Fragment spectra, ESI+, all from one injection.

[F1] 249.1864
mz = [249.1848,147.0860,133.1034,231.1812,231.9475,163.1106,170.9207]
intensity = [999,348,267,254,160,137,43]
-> Tentative composition C16H25O2+. The call may need more than this one scan. Retention 6.0 min.

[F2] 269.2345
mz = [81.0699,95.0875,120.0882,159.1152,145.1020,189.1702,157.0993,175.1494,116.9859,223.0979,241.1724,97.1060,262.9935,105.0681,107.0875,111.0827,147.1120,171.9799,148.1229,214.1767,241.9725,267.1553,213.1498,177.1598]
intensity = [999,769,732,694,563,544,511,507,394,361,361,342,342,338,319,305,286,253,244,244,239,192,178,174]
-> Small ions: 95.0875 C7H11+. Retention 7.0 min.

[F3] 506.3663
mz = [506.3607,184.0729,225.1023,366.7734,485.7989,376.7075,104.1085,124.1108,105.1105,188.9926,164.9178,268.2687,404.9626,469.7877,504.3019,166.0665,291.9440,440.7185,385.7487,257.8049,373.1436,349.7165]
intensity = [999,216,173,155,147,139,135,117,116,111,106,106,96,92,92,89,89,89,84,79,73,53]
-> The ion is C26H53NO6P+. This scan alone may not settle the call. Retention 6.4 min.

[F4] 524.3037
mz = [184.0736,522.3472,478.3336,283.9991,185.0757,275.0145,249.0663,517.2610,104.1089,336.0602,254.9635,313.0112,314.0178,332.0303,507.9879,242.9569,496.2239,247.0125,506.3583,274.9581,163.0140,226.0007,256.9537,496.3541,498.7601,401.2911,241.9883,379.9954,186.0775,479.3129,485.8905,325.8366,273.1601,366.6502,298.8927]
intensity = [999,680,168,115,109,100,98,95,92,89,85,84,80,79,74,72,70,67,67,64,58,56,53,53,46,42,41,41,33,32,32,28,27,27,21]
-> The ion is C24H47NO9P+. This scan alone may not settle the call. Retention 6.0 min.

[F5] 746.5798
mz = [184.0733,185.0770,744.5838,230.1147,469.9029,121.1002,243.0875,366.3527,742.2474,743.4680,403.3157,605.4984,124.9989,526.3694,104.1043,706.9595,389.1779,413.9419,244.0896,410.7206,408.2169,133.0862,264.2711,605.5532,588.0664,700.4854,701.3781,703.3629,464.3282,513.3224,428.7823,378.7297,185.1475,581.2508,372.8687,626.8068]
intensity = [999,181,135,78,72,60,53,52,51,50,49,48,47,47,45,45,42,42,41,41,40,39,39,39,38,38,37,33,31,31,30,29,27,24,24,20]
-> Ion C41H81NO8P+, likely [M+H]+ of C41H80NO8P; structure open. Class: Glycerophospholipids. Estimated probability 0.78. Retention 7.1 min.
Peaks:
  121.1002 C9H13+
  124.9989 C2H6O4P+
  184.0733 C5H15NO4P+
  230.1147 C7H21NO5P+

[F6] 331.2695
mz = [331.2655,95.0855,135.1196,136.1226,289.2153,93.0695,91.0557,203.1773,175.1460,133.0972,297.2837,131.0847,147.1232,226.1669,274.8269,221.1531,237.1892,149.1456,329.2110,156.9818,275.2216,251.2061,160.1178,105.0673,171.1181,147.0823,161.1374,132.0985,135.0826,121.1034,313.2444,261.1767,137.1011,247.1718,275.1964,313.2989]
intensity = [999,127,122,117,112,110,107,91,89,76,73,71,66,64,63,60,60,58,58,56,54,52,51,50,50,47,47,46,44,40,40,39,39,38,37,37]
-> Tentative composition C22H35O2+. This scan alone may not settle the call. Retention 7.1 min.

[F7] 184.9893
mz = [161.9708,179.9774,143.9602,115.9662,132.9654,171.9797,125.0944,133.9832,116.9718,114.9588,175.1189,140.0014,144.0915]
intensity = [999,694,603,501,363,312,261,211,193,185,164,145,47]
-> Reads as inorganic or metal-containing ion. Estimated probability 0.80. Retention 7.1 min.

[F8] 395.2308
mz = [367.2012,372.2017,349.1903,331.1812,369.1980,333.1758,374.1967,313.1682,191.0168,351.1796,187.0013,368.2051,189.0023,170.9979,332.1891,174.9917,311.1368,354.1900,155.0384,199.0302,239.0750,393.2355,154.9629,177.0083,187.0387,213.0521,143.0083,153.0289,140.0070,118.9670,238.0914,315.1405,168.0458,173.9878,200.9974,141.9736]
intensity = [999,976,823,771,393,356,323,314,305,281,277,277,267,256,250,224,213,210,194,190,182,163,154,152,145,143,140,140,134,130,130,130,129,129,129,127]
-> Mass differences fit C2H4 to 367.2012, C2H6O to 349.1903. Retention 7.4 min.

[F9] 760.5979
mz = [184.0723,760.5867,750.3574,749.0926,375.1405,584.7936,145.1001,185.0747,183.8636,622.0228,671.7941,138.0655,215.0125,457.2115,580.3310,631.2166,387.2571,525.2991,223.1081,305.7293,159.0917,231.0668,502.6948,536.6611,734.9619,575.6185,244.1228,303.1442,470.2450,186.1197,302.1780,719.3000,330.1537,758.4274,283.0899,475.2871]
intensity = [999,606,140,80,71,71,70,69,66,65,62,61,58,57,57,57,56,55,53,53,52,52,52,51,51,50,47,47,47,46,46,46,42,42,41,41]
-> A weak lead: PC 34:1, C42H82NO8P, [M+H]+. This scan alone may not settle the call. Estimated probability 0.63. Retention 5.7 min.
Peaks:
  145.1001 C11H13+
  184.0723 C5H15NO4P+
  223.1081 C9H20O4P+
  231.0668 C13H11O4+
  302.1780 C18H24NO3+
  475.2871 C24H44O7P+
  575.6185 C40H79O+
  760.5867 C42H83NO8P+ precursor

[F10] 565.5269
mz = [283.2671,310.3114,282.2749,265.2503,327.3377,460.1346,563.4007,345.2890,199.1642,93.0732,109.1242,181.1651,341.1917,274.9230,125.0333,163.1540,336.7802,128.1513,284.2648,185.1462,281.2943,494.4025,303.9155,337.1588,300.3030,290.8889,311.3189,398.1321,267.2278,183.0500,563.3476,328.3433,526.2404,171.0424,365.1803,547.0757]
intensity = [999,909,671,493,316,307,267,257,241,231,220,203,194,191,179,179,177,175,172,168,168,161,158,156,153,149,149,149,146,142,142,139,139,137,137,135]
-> Tentative composition C36H69O4+. This scan alone may not settle the call. Much of the strong signal is not assigned to this ion. Retention 7.5 min.

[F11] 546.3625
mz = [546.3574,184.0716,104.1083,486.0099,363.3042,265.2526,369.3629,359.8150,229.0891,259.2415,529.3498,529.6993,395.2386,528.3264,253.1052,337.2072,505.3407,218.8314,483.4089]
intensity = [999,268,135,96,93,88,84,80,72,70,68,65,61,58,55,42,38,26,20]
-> The ion is C28H53NO7P+. This scan alone may not settle the call. Retention 6.0 min.

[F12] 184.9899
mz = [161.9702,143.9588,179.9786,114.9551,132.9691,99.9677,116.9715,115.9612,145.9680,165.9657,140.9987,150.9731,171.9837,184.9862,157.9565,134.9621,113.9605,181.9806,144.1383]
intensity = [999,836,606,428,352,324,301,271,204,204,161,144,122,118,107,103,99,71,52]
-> Reads as inorganic or metal-containing ion. Estimated probability 0.80. Retention 5.4 min.

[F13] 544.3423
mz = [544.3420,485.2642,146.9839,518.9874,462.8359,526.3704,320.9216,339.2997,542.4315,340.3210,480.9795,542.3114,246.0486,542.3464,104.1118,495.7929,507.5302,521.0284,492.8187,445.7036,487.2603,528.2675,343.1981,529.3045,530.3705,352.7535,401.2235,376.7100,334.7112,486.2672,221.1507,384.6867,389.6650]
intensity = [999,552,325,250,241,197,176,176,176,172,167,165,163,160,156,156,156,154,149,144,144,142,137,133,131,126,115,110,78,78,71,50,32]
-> Tentative composition C26H52NNaO7P+. This scan alone may not settle the call. Much of the strong signal is not assigned to this ion. Retention 6.2 min.

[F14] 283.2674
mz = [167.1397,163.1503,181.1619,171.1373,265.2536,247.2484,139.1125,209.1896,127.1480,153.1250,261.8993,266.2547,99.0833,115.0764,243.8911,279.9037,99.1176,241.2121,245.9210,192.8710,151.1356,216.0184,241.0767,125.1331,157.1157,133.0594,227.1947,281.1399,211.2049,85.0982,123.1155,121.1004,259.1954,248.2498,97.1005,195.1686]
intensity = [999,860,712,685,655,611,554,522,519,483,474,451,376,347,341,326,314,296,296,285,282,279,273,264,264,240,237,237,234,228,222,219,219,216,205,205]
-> Not annotated. Retention 7.5 min.

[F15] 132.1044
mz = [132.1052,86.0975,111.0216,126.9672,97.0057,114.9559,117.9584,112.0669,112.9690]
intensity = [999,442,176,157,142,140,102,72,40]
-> Mass differences fit CH2O2 to 86.0975. Small ions: 86.0975 C5H12N+. Possible markers: 86.0975 (leucine or isoleucine immonium). Retention 7.1 min.

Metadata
Organism or sample type: Homo sapiens
Acquired on: maXis
Study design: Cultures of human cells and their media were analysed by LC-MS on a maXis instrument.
Preparation in this study: Extraction followed a lab SOP for saliva extraction; LC-MS/MS on a maXis instrument.
Material: cell culture
Method: maXis
Dataset: Human cell cultures
